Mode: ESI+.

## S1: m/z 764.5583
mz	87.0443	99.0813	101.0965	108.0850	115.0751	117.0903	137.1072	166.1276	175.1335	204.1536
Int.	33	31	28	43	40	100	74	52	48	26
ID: Ion formula probably C44H79NO7P+. A better scan would help confirm this. Retention time: 505 s.

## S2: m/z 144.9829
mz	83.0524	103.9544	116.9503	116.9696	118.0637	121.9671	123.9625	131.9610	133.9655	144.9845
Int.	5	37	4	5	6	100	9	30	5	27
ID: Likely inorganic or metal-containing ion. Confidence 0.80. Retention time: 522 s.

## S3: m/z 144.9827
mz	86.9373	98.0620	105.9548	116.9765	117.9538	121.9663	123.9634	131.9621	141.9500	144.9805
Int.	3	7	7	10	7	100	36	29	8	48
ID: Likely inorganic or metal-containing ion. Confidence 0.80. Retention time: 522 s.

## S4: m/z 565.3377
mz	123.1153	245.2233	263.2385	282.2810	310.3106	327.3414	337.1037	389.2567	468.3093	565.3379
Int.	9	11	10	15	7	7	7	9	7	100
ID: No annotation. Retention time: 529 s.

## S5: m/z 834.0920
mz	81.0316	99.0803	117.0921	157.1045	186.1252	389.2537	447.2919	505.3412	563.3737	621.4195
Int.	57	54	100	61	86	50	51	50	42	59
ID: Small ions: 117.0921 C6H13O2+. Retention time: 531 s.

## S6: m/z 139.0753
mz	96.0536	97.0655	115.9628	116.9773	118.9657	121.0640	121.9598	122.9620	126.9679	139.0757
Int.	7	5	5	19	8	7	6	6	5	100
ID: Ion formula probably C8H11O2+. Retention time: 518 s.

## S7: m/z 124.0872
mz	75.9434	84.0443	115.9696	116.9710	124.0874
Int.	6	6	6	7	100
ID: Ion formula probably C6H10N3+. Retention time: 507 s.

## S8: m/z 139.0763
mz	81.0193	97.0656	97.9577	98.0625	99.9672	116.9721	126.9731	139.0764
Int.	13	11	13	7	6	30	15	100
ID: Composition C8H11O2+; not identified further. A better scan would help confirm this. Retention time: 521 s.

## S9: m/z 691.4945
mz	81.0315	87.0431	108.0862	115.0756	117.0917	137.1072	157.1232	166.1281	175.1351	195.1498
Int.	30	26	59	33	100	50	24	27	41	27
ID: Small ions: 157.1232 C9H17O2+, 137.1072 C8H13N2+, 117.0917 C6H13O2+. Retention time: 535 s.

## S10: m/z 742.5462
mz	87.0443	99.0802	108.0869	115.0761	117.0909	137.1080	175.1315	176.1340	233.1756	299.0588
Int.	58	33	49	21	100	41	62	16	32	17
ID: Small ions: 137.1080 C8H13N2+, 115.0761 C6H11O2+, 87.0443 C4H7O2+. Retention time: 534 s.

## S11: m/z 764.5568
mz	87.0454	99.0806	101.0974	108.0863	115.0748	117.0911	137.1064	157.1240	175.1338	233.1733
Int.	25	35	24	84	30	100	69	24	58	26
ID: Ion formula probably C44H79NO7P+. A better scan would help confirm this. Retention time: 508 s.

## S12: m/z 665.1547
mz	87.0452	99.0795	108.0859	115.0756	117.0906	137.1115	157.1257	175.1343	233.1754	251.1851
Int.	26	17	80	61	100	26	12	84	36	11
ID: Small ions: 87.0452 C4H7O2+. Retention time: 514 s.

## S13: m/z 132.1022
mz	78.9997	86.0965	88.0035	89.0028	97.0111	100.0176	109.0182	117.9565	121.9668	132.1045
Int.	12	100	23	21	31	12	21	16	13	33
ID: [M+H]+ of C6H13NO2; a weak lead is Leucine, CC(C)CC(N)C(=O)O or something close to it. Much of the strong signal is not assigned to this ion. Retention time: 527 s.

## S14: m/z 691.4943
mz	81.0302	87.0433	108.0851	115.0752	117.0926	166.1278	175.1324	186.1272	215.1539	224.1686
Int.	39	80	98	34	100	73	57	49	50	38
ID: Ion formula probably C42H68NaO6+. Another ion of the same compound would help confirm this. Much of the strong signal is not assigned to this ion. Retention time: 531 s.

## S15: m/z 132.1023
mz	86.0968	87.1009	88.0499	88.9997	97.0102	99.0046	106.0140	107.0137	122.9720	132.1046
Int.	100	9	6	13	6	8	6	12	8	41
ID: Ion C6H14NO2+, likely [M+H]+ of C6H13NO2; structure open. Class: Carboxylic acids and derivatives. A better scan would help confirm this. Confidence 0.83. Retention time: 526 s.
Peak formulas, by exact mass: 86.0968 C5H12N+ (loss of CH2O2)

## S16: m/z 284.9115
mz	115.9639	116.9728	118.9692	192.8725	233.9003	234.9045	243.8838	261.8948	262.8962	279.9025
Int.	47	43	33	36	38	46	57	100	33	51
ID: Likely inorganic or metal-containing ion. A better scan would help confirm this. Confidence 0.78. Retention time: 513 s.

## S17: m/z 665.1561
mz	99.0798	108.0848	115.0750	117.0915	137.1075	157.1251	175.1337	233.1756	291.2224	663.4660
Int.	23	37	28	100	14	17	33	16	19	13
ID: Small ions: 137.1075 C8H13N2+. Retention time: 511 s.

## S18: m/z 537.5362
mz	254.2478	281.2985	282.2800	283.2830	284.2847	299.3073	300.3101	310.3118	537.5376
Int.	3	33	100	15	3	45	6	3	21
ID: [M+H]+ of C34H68N2O2; a weak lead is N-[2-(hexadecanoylamino)ethyl]hexadecanamide, CCCCCCCCCCCCCCCC(=O)NCCNC(=O)CCCCCCCCCCCCCCC or something close to it. Class: Fatty Acyls. Confidence 0.68. Retention time: 513 s.
Ranked candidates for C34H68N2O2 [M+H]+: 68% N-[2-(hexadecanoylamino)ethyl]hexadecanamide, CCCCCCCCCCCCCCCC(=O)NCCNC(=O)CCCCCCCCCCCCCCC | 32% none of these
Peak formulas, by exact mass: 282.2800 C18H36NO+ | 299.3073 C18H39N2O+ | 537.5376 C34H69N2O2+ (precursor)

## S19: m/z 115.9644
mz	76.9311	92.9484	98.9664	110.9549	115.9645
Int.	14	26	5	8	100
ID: Likely inorganic or metal-containing ion. A better scan would help confirm this. Confidence 0.78. Retention time: 521 s.

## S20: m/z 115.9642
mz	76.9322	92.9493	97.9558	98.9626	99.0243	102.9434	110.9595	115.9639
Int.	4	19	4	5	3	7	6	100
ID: Likely inorganic or metal-containing ion. Confidence 0.80. Retention time: 523 s.

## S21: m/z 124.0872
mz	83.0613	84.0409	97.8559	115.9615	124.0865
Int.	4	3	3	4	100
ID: Composition C6H10N3+; not identified further. Retention time: 513 s.

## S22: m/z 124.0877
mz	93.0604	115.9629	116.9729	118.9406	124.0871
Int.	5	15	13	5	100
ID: Ion formula probably C6H10N3+. Retention time: 513 s.

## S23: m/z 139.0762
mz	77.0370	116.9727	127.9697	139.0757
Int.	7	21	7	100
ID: Ion formula probably C8H11O2+. Retention time: 523 s.

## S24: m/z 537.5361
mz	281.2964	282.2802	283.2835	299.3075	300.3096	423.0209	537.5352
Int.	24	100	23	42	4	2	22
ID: [M+H]+ of C34H68N2O2; a weak lead is N-[2-(hexadecanoylamino)ethyl]hexadecanamide, CCCCCCCCCCCCCCCC(=O)NCCNC(=O)CCCCCCCCCCCCCCC or something close to it. Class: Fatty Acyls. Confidence 0.68. Retention time: 512 s.
Ranked candidates for C34H68N2O2 [M+H]+: 68% N-[2-(hexadecanoylamino)ethyl]hexadecanamide, CCCCCCCCCCCCCCCC(=O)NCCNC(=O)CCCCCCCCCCCCCCC | 32% none of these
Peak formulas, by exact mass: 281.2964 C18H37N2+ | 282.2802 C18H36NO+ | 299.3075 C18H39N2O+ | 537.5352 C34H69N2O2+ (precursor)

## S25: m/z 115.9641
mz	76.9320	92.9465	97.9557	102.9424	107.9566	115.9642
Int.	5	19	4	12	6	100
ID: Likely inorganic or metal-containing ion. A better scan would help confirm this. Confidence 0.78. Retention time: 522 s.

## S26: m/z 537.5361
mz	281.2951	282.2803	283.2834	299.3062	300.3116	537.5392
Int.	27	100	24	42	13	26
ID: [M+H]+ of C34H68N2O2; a weak lead is N-[2-(hexadecanoylamino)ethyl]hexadecanamide, CCCCCCCCCCCCCCCC(=O)NCCNC(=O)CCCCCCCCCCCCCCC or something close to it. Class: Fatty Acyls. Confidence 0.68. Retention time: 510 s.
Ranked candidates for C34H68N2O2 [M+H]+: 68% N-[2-(hexadecanoylamino)ethyl]hexadecanamide, CCCCCCCCCCCCCCCC(=O)NCCNC(=O)CCCCCCCCCCCCCCC | 32% none of these
Peak formulas, by exact mass: 281.2951 C18H37N2+ | 282.2803 C18H36NO+ | 299.3062 C18H39N2O+ | 537.5392 C34H69N2O2+ (precursor)

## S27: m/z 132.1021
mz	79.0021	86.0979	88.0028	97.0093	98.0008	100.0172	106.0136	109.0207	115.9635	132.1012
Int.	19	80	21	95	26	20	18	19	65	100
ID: Composition C6H14NO2+; not identified further. Much of the strong signal is not assigned to this ion. Retention time: 524 s.

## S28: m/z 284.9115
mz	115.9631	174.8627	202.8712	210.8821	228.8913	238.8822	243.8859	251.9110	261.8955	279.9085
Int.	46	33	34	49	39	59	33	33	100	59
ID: Likely inorganic or metal-containing ion. A better scan would help confirm this. Confidence 0.78. Retention time: 511 s.

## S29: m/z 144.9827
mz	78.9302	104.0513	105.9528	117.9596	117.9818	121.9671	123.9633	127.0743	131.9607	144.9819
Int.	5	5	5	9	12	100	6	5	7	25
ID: Likely inorganic or metal-containing ion. Confidence 0.80. Retention time: 521 s.

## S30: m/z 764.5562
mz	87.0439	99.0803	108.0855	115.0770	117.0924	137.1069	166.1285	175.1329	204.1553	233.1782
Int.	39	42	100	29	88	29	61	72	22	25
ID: Ion formula probably C44H79NO7P+. A better scan would help confirm this. Retention time: 509 s.

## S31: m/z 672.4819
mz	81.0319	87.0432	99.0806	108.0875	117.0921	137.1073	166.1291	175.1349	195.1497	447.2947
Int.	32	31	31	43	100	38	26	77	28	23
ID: Small ions: 137.1073 C8H13N2+, 117.0921 C6H13O2+. Retention time: 513 s.

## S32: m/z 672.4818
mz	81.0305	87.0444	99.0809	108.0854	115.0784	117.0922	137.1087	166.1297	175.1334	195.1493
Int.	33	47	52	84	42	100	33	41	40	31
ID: Small ions: 137.1087 C8H13N2+, 117.0922 C6H13O2+, 87.0444 C4H7O2+. Retention time: 512 s.

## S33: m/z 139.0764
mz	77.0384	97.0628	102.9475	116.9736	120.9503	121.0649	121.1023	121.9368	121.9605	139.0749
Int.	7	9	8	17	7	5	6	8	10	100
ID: Composition C8H11O2+; not identified further. A better scan would help confirm this. Retention time: 517 s.

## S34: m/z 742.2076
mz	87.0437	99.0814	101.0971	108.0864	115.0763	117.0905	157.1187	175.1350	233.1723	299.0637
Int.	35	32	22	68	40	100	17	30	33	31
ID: Small ions: 115.0763 C6H11O2+, 101.0971 C6H13O+, 99.0814 C6H11O+, 87.0437 C4H7O2+. Retention time: 532 s.

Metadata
Species: Homo sapiens
Mass spectrometer: maXis
Preparation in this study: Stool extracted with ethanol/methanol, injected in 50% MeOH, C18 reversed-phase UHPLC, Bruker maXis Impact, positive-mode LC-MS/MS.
Material: stool
Recent antibiotic use: <1 week
Extract: ethanol extraction
Dataset: CMI - UVA Fecal Metabolomics 10.11.2018
